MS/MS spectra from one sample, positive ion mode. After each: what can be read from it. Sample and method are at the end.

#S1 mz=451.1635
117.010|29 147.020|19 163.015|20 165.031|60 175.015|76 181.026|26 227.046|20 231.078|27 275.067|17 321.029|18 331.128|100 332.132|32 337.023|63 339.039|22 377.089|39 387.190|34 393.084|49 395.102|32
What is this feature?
Tentative composition C19H33O8P2+. RT = 383 s.
Annotated peaks: 147.020 = C5H8O3P+; 163.015 = C5H8O4P+; 165.031 = C5H10O4P+; 175.015 = C6H8O4P+; 181.026 = C5H10O5P+; 227.046 = C10H12O4P+; 231.078 = C10H16O4P+; 321.029 = C11H15O7P2+; 337.023 = C11H15O8P2+; 339.039 = C11H17O8P2+; 377.089 = C15H23O7P2+ (loss of C4H10O); 393.084 = C15H23O8P2+ (loss of C4H10); 395.102 = C15H25O8P2+ (loss of C4H8)

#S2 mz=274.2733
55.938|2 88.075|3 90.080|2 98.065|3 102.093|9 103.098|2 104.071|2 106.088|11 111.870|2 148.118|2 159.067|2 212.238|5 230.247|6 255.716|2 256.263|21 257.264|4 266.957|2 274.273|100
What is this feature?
Tentative composition C16H36NO2+. RT = 384 s.
Annotated peaks: 88.075 = C4H10NO+; 102.093 = C5H12NO+; 104.071 = C4H10NO2+; 106.088 = C4H12NO2+; 212.238 = C14H30N+ (loss of C2H6O2); 230.247 = C14H32NO+ (loss of C2H4O); 256.263 = C16H34NO+ (loss of H2O); 274.273 = C16H36NO2+ precursor
Structure candidates, most likely first: Palmitic acid, CCCCCCCCCCCCCCCC(=O)O as [M+NH4]+ 0.25; Lauryldiethanolamine, CCCCCCCCCCCCN(CCO)CCO as [M+H]+ 0.20; none of these 0.55

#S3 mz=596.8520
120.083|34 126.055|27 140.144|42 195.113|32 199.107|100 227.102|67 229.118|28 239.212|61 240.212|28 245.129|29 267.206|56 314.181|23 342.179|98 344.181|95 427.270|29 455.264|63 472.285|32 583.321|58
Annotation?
Low-mass fragments fit 140.144 C9H18N+. No formula scored well. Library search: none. RT = 384 s

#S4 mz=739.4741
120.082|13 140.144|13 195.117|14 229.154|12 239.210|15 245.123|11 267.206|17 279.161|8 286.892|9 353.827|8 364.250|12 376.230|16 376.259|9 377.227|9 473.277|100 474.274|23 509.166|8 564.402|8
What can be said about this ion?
C40H63N6O7+; most likely C40H62N6O7 as [M+H]+. No structure assigned. This scan alone may not settle the call. RT = 396 s.
Annotated peaks: 120.082 = C8H10N+; 140.144 = C9H18N+; 195.117 = C15H15+; 229.154 = C11H21N2O3+; 239.210 = C14H27N2O+

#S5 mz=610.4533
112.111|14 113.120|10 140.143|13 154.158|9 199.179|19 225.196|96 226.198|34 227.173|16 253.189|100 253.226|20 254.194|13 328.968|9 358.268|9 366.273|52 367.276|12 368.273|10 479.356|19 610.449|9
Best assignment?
Low-mass fragments fit 154.158 C10H20N+, 140.143 C9H18N+, 112.111 C7H14N+. No formula scored well. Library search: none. RT = 399 s

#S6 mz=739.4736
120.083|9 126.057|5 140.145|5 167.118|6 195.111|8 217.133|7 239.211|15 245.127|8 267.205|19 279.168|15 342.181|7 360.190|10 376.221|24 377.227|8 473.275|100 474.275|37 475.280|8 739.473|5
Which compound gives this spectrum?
C40H63N6O7+; most likely C40H62N6O7 as [M+H]+. No structure assigned. Class: Polypeptides. RT = 403 s.
Annotated peaks: 120.083 = C8H10N+; 126.057 = C6H8NO2+; 140.145 = C9H18N+; 167.118 = C9H15N2O+; 239.211 = C14H27N2O+; 279.168 = C10H23N4O5+; 739.473 = C40H63N6O7+ precursor

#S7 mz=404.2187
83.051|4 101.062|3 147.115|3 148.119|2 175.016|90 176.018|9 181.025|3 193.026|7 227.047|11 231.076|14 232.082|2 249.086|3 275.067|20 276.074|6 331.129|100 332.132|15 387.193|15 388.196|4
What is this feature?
Tentative composition C19H35NO6P+. RT = 417 s.
Annotated peaks: 83.051 = C5H7O+; 175.016 = C6H8O4P+; 193.026 = C6H10O5P+; 231.076 = C10H16O4P+; 275.067 = C11H16O6P+; 331.129 = C15H24O6P+ (loss of C4H11N); 387.193 = C19H32O6P+ (loss of NH3)
Structure candidates for C19H31O6P [M+NH4]+, most likely first: CC(C)(C)c1ccc(OP2(=O)OCC(CO)(CO)CO2)c(C(C)(C)C)c1 (in silico) 0.16; none of these 0.84

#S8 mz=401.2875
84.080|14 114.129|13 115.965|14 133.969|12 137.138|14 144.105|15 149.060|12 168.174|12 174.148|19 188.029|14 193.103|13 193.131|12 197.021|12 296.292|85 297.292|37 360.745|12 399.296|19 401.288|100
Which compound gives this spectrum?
Low-mass fragments fit 168.174 C11H22N+, 114.129 C7H16N+, 84.080 C5H10N+. Often a marker: 84.080 (lysine or pipecolate immonium); isomers are possible. No formula scored well. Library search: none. RT = 449 s

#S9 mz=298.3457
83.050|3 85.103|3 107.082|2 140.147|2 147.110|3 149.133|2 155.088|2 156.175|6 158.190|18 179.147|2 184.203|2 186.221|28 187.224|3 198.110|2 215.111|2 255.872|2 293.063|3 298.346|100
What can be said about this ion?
Tentative composition C20H44N+. Class: Organonitrogen compounds. RT = 454 s.
Annotated peaks: 85.103 = C6H13+; 156.175 = C10H22N+; 158.190 = C10H24N+; 186.221 = C12H28N+; 298.346 = C20H44N+ precursor

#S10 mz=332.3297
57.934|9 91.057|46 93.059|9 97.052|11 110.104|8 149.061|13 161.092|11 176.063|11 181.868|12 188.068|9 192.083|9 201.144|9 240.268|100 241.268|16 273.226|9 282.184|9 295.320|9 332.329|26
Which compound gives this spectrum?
[M]+ of C23H42N; a weak lead is Benzyl-dimethyl-tetradecylammonium, CCCCCCCCCCCCCC[N+](C)(C)Cc1ccccc1 or something close to it. RT = 463 s

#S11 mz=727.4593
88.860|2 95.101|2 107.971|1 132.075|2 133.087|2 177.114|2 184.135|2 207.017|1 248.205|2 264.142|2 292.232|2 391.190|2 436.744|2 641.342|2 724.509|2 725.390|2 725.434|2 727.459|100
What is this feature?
Tentative composition C37H68NaO12+. This ion alone may not settle the call. RT = 475 s

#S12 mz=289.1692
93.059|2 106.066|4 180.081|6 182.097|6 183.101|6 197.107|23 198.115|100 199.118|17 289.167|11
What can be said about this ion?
[M+H]+ of C20H20N2; best candidate, uncertain: DTPD, Cc1ccccc1Nc1ccc(Nc2ccccc2C)cc1. Class: Benzene and substituted derivatives. RT = 477 s.
Annotated peaks: 180.081 = C13H10N+; 182.097 = C13H12N+; 197.107 = C13H13N2+ (loss of C7H8)
Structure candidates for C20H20N2 [M+H]+, most likely first: DTPD, Cc1ccccc1Nc1ccc(Nc2ccccc2C)cc1 0.68; 1-N,4-N-bis(4-methylphenyl)benzene-1,4-diamine, Cc1ccc(Nc2ccc(Nc3ccc(C)cc3)cc2)cc1 0.08; 1-N,4-N-bis(3-methylphenyl)benzene-1,4-diamine, Cc1cccc(Nc2ccc(Nc3cccc(C)c3)cc2)c1 0.03; none of these 0.21

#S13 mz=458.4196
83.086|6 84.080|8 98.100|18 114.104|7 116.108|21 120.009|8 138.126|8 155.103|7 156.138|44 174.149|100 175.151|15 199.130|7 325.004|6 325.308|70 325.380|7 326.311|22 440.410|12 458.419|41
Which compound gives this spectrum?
A weak lead: Cer 27:0;O3, C27H55NO4, [M+H]+. RT = 485 s.
Annotated peaks: 83.086 = C6H11+; 84.080 = C5H10N+; 116.108 = C6H14NO+; 156.138 = C9H18NO+; 174.149 = C9H20NO2+; 325.308 = C21H41O2+; 440.410 = C27H54NO3+ (loss of H2O); 458.419 = C27H56NO4+ precursor

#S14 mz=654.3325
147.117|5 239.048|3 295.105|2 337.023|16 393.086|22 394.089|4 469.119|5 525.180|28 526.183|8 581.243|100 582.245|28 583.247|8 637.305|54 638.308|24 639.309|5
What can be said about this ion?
Precursor loses NH3 to 637.305. Formula candidates: C42H44N3O4+ (score 0.17, explains 97%); C36H48NO10+ (score 0.12, explains 100%). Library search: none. RT = 508 s

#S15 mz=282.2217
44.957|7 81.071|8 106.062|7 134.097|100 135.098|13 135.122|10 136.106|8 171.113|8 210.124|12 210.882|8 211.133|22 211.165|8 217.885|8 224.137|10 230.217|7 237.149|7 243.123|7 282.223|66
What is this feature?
[M+H]+ of C20H27N; best candidate, uncertain: DBDPA, CC(C)(C)c1ccc(Nc2ccc(C(C)(C)C)cc2)cc1. Class: Benzene and substituted derivatives. RT = 512 s.
Annotated peaks: 81.071 = C6H9+; 134.097 = C9H12N+; 282.223 = C20H28N+ precursor
Structure candidates for C20H27N [M+H]+, most likely first: DBDPA, CC(C)(C)c1ccc(Nc2ccc(C(C)(C)C)cc2)cc1 0.52; N-phenyl-4-(2,4,4-trimethylpentan-2-yl)aniline, CC(C)(C)CC(C)(C)c1ccc(Nc2ccccc2)cc1 0.13; none of these 0.35

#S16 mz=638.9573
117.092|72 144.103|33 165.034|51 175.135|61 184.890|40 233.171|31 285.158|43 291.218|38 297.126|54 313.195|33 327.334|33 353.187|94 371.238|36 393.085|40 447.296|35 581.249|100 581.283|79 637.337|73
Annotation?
No formula scored well. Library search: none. RT = 519 s

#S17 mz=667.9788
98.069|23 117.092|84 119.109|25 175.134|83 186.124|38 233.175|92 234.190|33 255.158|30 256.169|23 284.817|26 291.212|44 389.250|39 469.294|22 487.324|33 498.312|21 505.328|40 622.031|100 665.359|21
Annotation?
No formula scored well. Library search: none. RT = 525 s

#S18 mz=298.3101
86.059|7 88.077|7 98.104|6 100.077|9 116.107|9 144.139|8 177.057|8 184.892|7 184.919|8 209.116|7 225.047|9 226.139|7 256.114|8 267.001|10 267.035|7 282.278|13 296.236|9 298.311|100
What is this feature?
Tentative composition C19H40NO+. RT = 530 s

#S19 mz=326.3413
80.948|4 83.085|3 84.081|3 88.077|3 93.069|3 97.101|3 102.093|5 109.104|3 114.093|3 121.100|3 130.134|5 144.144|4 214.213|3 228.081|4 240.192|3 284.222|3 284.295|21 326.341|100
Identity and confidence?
Ion formula C21H44NO+; adduct and structure open. This scan alone may not settle the call. RT = 541 s

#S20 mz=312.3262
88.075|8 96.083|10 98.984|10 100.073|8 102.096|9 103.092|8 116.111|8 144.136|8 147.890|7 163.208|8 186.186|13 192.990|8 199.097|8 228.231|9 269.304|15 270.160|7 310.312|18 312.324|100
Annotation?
Tentative composition C20H42NO+. RT = 543 s

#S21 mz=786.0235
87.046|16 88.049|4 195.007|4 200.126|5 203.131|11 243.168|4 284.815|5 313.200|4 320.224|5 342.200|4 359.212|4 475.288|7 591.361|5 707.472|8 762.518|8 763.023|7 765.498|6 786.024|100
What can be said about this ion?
Low-mass fragments fit 87.046 C4H7O2+. No formula scored well. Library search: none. RT = 564 s

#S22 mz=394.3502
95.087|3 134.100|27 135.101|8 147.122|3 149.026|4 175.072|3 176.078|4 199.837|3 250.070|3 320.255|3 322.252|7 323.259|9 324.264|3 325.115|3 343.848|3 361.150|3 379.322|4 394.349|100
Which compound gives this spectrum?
Tentative composition C28H44N+. RT = 568 s

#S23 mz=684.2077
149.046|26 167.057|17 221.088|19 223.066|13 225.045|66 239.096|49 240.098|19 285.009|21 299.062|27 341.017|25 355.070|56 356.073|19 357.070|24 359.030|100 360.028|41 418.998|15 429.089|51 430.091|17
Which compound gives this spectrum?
Likely siloxane background ion. RT = 582 s

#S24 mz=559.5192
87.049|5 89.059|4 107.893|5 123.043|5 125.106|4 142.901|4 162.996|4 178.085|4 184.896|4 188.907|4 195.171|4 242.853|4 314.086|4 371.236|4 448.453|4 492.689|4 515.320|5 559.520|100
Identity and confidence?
Ion formula C34H68N2NaO2+; adduct and structure open. This ion alone may not settle the call. RT = 587 s

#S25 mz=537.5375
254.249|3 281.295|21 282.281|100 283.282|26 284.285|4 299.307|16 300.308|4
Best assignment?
[M+H]+ of C34H68N2O2; a weak lead is N-[2-(hexadecanoylamino)ethyl]hexadecanamide, CCCCCCCCCCCCCCCC(=O)NCCNC(=O)CCCCCCCCCCCCCCC or something close to it. Class: Fatty Acyls. RT = 589 s.
Annotated peaks: 281.295 = C18H37N2+; 282.281 = C18H36NO+; 299.307 = C18H39N2O+
Structure candidates for C34H68N2O2 [M+H]+, most likely first: N-[2-(hexadecanoylamino)ethyl]hexadecanamide, CCCCCCCCCCCCCCCC(=O)NCCNC(=O)CCCCCCCCCCCCCCC 0.66; none of these 0.34

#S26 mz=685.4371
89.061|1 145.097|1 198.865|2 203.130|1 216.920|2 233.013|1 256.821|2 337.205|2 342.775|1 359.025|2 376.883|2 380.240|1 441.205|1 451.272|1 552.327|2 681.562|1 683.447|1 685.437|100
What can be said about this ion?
Tentative composition C42H63NaO4P+. This ion alone may not settle the call. RT = 594 s

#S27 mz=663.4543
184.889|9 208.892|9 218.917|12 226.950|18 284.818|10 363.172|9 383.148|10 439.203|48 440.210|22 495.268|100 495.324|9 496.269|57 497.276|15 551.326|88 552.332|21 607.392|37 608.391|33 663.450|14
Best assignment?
[M+H]+ of C42H63O4P, probably Tris(2,4-di-tert-butylphenyl)phosphate, CC(C)(C)c1ccc(OP(=O)(Oc2ccc(C(C)(C)C)cc2C(C)(C)C)Oc2ccc(C(C)(C)C)cc2C(C)(C)C)c(C(C)(C)C)c1. Class: Organic phosphoric acids and derivatives. RT = 596 s.
Annotated peaks: 439.203 = C26H32O4P+; 495.268 = C30H40O4P+; 551.326 = C34H48O4P+; 607.392 = C38H56O4P+ (loss of C4H8); 663.450 = C42H64O4P+ precursor
Structure candidates for C42H63O4P [M+H]+, most likely first: Tris(2,4-di-tert-butylphenyl)phosphate, CC(C)(C)c1ccc(OP(=O)(Oc2ccc(C(C)(C)C)cc2C(C)(C)C)Oc2ccc(C(C)(C)C)cc2C(C)(C)C)c(C(C)(C)C)c1 0.80; none of these 0.20

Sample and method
Acquired on: maxis
Preparation in this study: Untargeted reversed-phase C18 HRLC-MS/MS on a Bruker maxis instrument.
Run type: medium control
Medium: RPMI
Title: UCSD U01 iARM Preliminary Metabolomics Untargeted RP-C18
Tags: UCSD U01
